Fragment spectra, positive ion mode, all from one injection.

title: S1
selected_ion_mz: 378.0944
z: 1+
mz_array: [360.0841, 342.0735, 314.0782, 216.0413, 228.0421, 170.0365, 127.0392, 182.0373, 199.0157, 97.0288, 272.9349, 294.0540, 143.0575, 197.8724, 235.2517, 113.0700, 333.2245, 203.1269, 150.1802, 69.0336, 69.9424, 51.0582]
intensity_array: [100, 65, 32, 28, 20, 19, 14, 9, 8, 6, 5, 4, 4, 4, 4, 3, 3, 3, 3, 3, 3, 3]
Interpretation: Losses from the precursor: H2O to 360.0841, 2 H2O to 342.0735, CH2O2 + H2O to 314.0782, C6H10O5 to 216.0413. Ranked ion formulas (unconfirmed): C16H21KNO7+ 0.53. Top candidate: [M+K]+ of C16H21NO7. Assuming C16H21KNO7+: assigned ions: 360.0841 C16H19KNO6+, 342.0735 C16H17KNO5+, 314.0782 C15H17KNO4+, 228.0421 C11H11KNO2+, 216.0413 C10H11KNO2+, 199.0157 C10H8KO2+, 182.0373 C10H9KN+, 170.0365 C9H9KN+, 127.0392 C6H7O3+, 97.0288 C5H5O2+. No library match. Retention 7.3 min.

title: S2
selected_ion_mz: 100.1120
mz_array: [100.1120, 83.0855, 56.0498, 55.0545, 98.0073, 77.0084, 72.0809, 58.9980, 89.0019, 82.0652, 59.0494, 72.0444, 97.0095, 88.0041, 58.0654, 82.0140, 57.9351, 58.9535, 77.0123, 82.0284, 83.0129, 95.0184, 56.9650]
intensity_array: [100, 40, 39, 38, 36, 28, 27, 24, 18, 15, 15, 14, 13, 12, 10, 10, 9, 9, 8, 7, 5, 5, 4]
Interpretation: C6H14N+; most likely C6H13N as [M+H]+. No structure assigned. Retention 7.3 min.

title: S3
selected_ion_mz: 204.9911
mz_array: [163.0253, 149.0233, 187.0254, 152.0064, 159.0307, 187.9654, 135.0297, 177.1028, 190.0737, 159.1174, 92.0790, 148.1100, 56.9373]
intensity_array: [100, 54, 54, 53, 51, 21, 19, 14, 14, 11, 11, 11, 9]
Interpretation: Losses from the precursor: NH3 to 187.9654. No formula scored well. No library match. Retention 7.3 min.

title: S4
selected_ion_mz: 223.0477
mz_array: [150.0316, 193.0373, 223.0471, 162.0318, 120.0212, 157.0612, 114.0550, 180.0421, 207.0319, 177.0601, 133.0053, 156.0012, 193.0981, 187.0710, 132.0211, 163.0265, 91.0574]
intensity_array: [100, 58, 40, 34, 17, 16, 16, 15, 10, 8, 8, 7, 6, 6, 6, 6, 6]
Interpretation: Losses from the precursor: CH2O to 193.0373, HNCO to 180.0421. By mass alone: 157.0612 C6H9N2O3+, 114.0550 C5H8NO2+. Ranked ion formulas (unconfirmed): C6H12N2O5P+ 0.17. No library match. Retention 7.3 min.

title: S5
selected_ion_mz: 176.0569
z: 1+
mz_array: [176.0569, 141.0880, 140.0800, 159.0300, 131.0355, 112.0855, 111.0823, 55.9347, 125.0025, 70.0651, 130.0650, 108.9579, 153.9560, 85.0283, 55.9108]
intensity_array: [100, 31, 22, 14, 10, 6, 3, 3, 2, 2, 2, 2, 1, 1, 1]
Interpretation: Losses from the precursor: NH3 to 159.0300, HCl to 140.0800, CH3NO to 131.0355. By mass alone: 130.0650 C9H8N+, 70.0651 C4H8N+. No formula scored well. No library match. Retention 7.3 min.

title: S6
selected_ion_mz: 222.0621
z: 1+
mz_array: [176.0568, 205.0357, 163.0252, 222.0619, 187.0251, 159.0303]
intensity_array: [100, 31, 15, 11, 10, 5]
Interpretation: Best ion formula, uncertain: C7H13N2O4S+. The selected precursor is its M+1 isotope peak. Retention 7.3 min.

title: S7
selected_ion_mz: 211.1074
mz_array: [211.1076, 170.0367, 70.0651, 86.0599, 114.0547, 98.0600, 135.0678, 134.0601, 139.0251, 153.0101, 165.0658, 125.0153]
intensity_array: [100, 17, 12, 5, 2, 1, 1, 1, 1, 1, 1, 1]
label: ["precursor", null, "C4H8N+ (loss of C6H7NO3)", "C4H8NO+ (loss of C6H7NO2)", "C5H8NO2+ (loss of C5H7NO)", "C5H8NO+ (loss of C5H7NO2)", null, "C8H8NO+ (loss of C2H7NO2)", null, null, null, null]
Interpretation: C10H15N2O3+; most likely C10H14N2O3 as [M+H]+. No structure assigned. (p = 0.87). Retention 7.3 min.
Ranked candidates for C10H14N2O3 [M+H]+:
  Cyclic-Pro-hyp, O=C1C2CC(O)CN2C(=O)C2CCCN12 (0.36)
  C=CCC1C(=O)N2CCCC2C(=O)N1O (0.05)
  O=C1C2C(O)CCN2C(=O)C2CCCN12 (in silico) (0.04)
  none of these (0.55)

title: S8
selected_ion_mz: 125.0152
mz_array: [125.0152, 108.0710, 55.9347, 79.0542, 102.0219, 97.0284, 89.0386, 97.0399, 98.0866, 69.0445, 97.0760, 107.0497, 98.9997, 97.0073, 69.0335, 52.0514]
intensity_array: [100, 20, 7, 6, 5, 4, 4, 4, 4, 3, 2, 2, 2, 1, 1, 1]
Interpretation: Composition C7H6Cl+; not identified further. May be an in-source fragment. Retention 7.3 min.

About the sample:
Organism: Homo sapiens
This injection: material: serum (reference material SRM 909c); method: LC-MS/MS positive, data-dependent MS2 setting IE1
Project: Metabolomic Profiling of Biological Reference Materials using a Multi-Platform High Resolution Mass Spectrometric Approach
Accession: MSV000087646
